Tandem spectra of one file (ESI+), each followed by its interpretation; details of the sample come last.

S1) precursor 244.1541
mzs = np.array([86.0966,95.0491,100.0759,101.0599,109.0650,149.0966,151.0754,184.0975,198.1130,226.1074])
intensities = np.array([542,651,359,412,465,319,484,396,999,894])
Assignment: Best ion formula, uncertain: C12H22NO4+. Elutes at 1.4 min.
Fragment ions: 86.0966 = C5H12N+ (C7H10O4 lost); 95.0491 = C6H7O+ (C6H15NO3 lost); 100.0759 = C5H10NO+ (C7H12O3 lost); 101.0599 = C5H9O2+ (C7H13NO2 lost); 109.0650 = C7H9O+ (C5H13NO3 lost); 149.0966 = C10H13O+ (C2H9NO3 lost); 151.0754 = C9H11O2+ (C3H11NO2 lost); 184.0975 = C9H14NO3+ (C3H8O lost); 198.1130 = C10H16NO3+ (C2H6O lost)

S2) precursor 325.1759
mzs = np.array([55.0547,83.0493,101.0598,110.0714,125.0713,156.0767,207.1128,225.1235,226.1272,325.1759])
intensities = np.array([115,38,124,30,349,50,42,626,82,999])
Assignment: Ion C16H25N2O5+, likely [M+H]+ of C16H24N2O5; structure open. This scan alone may not settle the call. Elutes at 1.4 min.
Fragment ions: 55.0547 = C4H7+; 83.0493 = C5H7O+; 101.0598 = C5H9O2+; 125.0713 = C6H9N2O+; 207.1128 = C11H15N2O2+ (C5H10O3 lost); 225.1235 = C11H17N2O3+ (C5H8O2 lost); 325.1759 = C16H25N2O5+ precursor

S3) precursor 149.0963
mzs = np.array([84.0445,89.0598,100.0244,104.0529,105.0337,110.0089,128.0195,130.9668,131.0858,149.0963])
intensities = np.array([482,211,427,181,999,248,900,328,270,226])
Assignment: The ion is C10H13O+. Much of the strong signal is not assigned to this ion. Elutes at 1.5 min.

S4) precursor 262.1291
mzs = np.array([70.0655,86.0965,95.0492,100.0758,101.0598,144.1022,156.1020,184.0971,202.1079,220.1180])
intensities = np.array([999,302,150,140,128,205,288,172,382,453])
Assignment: Tentatively CC(=O)OC(C)C(NC(C(=O)O)C(C)C)C(=O)O or a related isomer (C11H19NO6, [M+H]+). Class: Carboxylic acids and derivatives. Elutes at 1.5 min.
Structure candidates for C11H19NO6 [M+H]+, most likely first: CC(=O)OC(C)C(NC(C(=O)O)C(C)C)C(=O)O (0.37); CC(=O)OCC(NC(CC(C)C)C(=O)O)C(=O)O (0.14); something else (0.49)
Fragment ions: 70.0655 = C4H8N+ (C7H12O6 lost); 86.0965 = C5H12N+ (C6H8O6 lost); 95.0492 = C6H7O+ (C5H13NO5 lost); 100.0758 = C5H10NO+ (C6H10O5 lost); 101.0598 = C5H9O2+ (C6H11NO4 lost); 144.1022 = C7H14NO2+ (C4H6O4 lost); 156.1020 = C8H14NO2+ (C3H6O4 lost); 184.0971 = C9H14NO3+ (C2H6O3 lost); 202.1079 = C9H16NO4+ (C2H4O2 lost); 220.1180 = C9H18NO5+ (C2H2O lost)

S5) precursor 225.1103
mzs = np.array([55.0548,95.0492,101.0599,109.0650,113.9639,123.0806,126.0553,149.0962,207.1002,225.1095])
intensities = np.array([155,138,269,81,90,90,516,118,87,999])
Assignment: Best ion formula, uncertain: C10H18NaO4+. This scan alone may not settle the call. Elutes at 1.4 min.
Fragment ions: 55.0548 = C4H7+ (C6H11NaO4 lost); 95.0492 = C6H7O+ (C4H11NaO3 lost); 101.0599 = C5H9O2+ (C5H9NaO2 lost); 109.0650 = C7H9O+ (C3H9NaO3 lost); 123.0806 = C8H11O+ (C2H7NaO3 lost); 149.0962 = C10H13O+ (H5NaO3 lost); 207.1002 = C10H16NaO3+ (H2O lost); 225.1095 = C10H18NaO4+ precursor

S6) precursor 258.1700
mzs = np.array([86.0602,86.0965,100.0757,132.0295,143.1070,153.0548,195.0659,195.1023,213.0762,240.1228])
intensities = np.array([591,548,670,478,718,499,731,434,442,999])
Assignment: Best ion formula, uncertain: C13H24NO4+. Elutes at 1.4 min.
Fragment ions: 86.0602 = C4H8NO+ (C9H16O3 lost); 86.0965 = C5H12N+ (C8H12O4 lost); 100.0757 = C5H10NO+ (C8H14O3 lost); 132.0295 = C4H6NO4+ (C9H18 lost); 143.1070 = C8H15O2+ (C5H9NO2 lost); 195.1023 = C11H15O3+ (C2H9NO lost)

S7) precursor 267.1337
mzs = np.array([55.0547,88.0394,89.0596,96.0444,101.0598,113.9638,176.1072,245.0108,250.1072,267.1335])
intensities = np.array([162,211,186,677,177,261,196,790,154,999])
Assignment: Ion C13H19N2O4+, likely [M+H]+ of C13H18N2O4; structure open. This scan alone may not settle the call. Elutes at 1.5 min.
Fragment ions: 55.0547 = C4H7+; 88.0394 = C3H6NO2+ (C10H13NO2 lost); 89.0596 = C4H9O2+ (C9H10N2O2 lost); 96.0444 = C5H6NO+ (C8H13NO3 lost); 101.0598 = C5H9O2+ (C8H10N2O2 lost); 176.1072 = C11H14NO+ (C2H5NO3 lost); 250.1072 = C13H16NO4+ (NH3 lost); 267.1335 = C13H19N2O4+ precursor

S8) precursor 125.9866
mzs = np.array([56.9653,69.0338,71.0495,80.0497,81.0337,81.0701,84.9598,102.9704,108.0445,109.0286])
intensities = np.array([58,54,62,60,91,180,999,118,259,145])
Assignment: Likely calcium adduct ion: CaC3H4NO2+. Elutes at 1.4 min.

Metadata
Source: Homo sapiens
Instrument: Q Exactive
Study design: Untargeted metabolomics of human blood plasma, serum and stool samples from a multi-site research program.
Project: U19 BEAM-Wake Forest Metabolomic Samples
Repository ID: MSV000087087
